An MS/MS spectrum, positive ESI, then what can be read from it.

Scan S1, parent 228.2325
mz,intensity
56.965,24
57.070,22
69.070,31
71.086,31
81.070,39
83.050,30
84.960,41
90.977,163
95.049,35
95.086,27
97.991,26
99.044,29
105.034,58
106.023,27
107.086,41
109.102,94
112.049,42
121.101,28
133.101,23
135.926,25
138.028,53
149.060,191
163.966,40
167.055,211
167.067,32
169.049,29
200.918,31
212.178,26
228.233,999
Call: Tentative composition C14H30NO+. This scan alone may not settle the call. Observed at 20 s.

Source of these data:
Mass spectrometer: Q Exactive
Sample: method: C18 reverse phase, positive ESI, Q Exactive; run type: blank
